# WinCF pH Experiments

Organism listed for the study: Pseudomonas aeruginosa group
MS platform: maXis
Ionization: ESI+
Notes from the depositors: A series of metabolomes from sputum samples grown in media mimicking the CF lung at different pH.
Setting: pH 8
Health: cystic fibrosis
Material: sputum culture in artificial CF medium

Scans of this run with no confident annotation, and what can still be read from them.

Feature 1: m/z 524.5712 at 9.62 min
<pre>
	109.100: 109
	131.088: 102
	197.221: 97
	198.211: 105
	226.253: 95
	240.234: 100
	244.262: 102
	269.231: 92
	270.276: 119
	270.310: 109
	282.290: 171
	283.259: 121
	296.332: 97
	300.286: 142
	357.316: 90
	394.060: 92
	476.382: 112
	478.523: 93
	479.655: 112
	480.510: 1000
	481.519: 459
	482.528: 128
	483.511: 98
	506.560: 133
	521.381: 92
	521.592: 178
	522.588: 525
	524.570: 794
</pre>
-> Precursor loses H2O to 506.560.

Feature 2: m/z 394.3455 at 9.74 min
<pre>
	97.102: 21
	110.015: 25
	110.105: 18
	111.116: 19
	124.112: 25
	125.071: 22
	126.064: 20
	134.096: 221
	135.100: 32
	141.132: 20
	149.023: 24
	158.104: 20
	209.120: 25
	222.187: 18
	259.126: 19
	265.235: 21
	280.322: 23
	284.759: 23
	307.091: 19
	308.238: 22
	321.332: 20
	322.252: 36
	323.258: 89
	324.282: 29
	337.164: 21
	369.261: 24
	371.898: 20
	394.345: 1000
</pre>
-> Tentative composition C28H44N+. Confidence 0.57.
Peak assignments: m/z 97.102 C7H13+; m/z 111.116 C8H15+; m/z 124.112 C8H14N+; m/z 134.096 C9H12N+; m/z 308.238 C22H30N+ (loss of C6H14); m/z 322.252 C23H32N+ (loss of C5H12); m/z 324.282 C24H36+•; m/z 394.345 C28H44N+ precursor
Candidates for C28H43N [M+H]+, with the chance of each: 20% DODPA, CC(C)(C)CC(C)(C)c1ccc(Nc2ccc(C(C)(C)CC(C)(C)C)cc2)cc1; 80% none of these

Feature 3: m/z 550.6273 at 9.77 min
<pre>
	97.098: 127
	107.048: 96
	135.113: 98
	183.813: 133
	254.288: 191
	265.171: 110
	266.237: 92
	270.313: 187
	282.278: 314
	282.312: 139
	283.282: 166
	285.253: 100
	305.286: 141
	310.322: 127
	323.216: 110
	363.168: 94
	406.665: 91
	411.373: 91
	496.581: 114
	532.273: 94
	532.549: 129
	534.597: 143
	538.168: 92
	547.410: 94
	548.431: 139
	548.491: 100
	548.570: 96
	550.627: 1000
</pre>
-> Tentative composition C38H80N+.

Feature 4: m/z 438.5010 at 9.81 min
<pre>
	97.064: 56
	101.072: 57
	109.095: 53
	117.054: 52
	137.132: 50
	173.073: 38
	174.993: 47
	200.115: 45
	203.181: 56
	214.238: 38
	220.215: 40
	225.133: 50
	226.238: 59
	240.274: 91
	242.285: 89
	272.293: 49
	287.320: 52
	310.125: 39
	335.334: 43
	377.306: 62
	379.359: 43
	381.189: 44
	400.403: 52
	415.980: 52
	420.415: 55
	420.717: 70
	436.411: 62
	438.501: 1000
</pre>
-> Tentative composition C30H64N+. A better scan would help confirm this.

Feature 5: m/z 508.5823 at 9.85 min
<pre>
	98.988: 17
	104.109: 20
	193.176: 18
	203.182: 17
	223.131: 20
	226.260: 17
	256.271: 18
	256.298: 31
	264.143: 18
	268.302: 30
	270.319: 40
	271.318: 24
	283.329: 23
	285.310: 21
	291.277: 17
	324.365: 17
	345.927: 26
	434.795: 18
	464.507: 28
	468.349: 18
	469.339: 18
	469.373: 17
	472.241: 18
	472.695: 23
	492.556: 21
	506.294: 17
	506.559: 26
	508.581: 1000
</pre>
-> Tentative composition C35H74N+.

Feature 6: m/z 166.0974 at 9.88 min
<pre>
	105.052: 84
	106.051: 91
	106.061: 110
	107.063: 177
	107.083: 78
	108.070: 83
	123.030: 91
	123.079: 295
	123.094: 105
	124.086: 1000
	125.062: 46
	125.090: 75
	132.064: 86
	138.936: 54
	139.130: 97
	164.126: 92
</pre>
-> Ion C8H12N3O+, likely [M+H]+ of C8H11N3O; structure open. Confidence 0.81.
Peak assignments: m/z 124.086 C6H10N3+ (loss of C2H2O)

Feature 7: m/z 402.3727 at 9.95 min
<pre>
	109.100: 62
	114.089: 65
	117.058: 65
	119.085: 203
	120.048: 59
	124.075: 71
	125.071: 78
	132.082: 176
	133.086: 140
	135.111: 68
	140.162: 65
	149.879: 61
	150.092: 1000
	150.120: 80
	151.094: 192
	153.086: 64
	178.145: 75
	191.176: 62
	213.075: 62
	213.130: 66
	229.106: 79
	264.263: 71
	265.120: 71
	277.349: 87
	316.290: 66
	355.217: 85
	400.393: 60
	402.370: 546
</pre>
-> Tentative composition C27H48NO+. Confidence 0.81.
Peak assignments: m/z 119.085 C9H11+; m/z 124.075 C7H10NO+; m/z 132.082 C9H10N+; m/z 150.092 C9H12NO+; m/z 402.370 C27H48NO+ precursor

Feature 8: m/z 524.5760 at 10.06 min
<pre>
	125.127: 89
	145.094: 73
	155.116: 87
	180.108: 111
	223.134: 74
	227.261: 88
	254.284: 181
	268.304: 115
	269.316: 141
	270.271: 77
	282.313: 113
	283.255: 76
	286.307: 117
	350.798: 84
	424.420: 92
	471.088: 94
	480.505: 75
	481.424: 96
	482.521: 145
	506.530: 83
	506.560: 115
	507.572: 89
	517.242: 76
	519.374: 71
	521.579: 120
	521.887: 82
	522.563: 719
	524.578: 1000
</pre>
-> Tentative composition C35H74NO+.

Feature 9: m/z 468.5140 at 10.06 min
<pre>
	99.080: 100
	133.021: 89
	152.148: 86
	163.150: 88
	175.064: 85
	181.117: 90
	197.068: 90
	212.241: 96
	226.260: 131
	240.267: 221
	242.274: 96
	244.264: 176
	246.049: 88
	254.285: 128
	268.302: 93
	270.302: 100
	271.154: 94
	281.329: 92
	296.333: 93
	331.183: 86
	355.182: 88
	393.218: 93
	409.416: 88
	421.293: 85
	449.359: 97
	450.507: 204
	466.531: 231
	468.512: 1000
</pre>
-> Tentative composition C31H66NO+.

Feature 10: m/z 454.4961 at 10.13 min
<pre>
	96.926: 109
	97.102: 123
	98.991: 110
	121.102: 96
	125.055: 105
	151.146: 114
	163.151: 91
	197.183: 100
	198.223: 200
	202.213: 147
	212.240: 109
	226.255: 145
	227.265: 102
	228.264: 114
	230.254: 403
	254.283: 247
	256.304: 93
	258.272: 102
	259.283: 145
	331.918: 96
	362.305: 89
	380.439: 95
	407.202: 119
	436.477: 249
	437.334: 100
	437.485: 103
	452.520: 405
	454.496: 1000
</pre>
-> Ion formula C30H64NO+; adduct and structure open. A better scan would help confirm this. Much of the strong signal is not assigned to this ion.

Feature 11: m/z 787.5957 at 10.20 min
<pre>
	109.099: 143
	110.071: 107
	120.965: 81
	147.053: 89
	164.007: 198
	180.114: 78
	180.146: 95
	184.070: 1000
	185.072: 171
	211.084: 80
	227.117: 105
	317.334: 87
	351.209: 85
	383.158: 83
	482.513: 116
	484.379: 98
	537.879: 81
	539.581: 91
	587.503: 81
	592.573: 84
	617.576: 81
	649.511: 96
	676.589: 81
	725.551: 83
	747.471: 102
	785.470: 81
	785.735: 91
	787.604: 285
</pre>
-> Tentative composition C43H84N2O8P+.

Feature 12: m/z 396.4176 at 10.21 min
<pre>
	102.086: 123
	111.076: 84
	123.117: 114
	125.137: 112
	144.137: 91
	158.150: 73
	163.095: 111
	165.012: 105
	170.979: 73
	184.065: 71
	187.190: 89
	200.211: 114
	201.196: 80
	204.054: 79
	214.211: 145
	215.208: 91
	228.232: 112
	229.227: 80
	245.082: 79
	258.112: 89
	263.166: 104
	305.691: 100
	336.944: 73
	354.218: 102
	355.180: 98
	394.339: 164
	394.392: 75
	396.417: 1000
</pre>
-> Tentative composition C26H54NO+. A better scan would help confirm this.

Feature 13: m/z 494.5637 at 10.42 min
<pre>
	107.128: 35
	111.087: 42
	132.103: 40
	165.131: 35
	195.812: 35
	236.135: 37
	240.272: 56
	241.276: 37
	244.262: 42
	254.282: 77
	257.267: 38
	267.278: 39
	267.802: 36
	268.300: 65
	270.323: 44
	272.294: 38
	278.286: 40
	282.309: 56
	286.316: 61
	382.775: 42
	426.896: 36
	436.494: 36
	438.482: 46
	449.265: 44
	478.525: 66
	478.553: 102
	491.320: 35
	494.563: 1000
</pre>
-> Tentative composition C34H72N+. A better scan would help confirm this.

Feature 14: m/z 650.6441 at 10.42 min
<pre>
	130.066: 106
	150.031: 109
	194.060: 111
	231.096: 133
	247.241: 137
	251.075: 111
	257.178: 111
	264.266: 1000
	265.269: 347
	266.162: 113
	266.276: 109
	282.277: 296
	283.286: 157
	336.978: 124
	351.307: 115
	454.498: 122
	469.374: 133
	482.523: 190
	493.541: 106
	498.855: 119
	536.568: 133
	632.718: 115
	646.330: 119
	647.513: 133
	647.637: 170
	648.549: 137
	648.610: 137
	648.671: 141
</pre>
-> Tentative composition C42H84NO3+. Much of the strong signal is not assigned to this ion.

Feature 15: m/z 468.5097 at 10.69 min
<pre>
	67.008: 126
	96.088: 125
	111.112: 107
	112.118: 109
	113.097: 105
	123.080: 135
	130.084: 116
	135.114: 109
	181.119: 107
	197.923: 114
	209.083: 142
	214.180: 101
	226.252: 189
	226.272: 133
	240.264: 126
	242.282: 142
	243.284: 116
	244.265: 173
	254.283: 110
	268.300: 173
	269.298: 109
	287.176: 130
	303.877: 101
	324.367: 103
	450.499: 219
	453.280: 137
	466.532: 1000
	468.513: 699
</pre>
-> Precursor loses H2O to 450.499. Small ions: 113.097 C7H13O+.

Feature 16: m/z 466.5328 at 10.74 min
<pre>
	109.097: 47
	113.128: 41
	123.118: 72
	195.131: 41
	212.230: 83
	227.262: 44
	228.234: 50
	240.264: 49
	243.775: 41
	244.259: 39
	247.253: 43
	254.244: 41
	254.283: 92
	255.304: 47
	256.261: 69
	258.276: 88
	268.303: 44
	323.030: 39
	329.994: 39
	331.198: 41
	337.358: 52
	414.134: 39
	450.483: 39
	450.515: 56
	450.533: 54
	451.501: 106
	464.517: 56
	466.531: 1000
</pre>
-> Tentative composition C32H68N+. A better scan would help confirm this.

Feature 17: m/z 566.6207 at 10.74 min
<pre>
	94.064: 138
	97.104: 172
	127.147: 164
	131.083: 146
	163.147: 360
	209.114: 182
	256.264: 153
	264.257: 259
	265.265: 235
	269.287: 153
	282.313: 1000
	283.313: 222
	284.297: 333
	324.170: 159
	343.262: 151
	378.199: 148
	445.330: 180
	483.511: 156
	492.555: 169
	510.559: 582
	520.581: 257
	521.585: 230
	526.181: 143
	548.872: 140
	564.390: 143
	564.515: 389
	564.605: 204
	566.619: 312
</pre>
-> Precursor loses C2H6O to 520.581, C4H8 to 510.559. Small ions: 94.064 C6H8N+.

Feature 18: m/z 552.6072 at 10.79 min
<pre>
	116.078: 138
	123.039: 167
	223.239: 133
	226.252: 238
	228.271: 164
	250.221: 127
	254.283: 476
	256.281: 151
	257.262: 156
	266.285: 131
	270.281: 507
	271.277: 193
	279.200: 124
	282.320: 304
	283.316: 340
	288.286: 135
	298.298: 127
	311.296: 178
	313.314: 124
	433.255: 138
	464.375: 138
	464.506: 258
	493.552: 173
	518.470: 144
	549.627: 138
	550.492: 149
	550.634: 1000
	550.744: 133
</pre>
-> Tentative composition C37H78NO+. A better scan would help confirm this. Much of the strong signal is not assigned to this ion.

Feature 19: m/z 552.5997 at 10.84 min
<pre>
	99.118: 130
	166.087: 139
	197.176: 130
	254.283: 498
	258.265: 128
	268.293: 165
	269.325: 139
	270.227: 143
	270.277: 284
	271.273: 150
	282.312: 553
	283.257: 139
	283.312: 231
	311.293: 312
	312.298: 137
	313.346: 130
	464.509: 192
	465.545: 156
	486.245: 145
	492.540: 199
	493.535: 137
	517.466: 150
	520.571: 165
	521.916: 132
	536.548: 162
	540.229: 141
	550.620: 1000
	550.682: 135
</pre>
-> Precursor loses CH4O to 520.571. Small ions: 99.118 C7H15+.
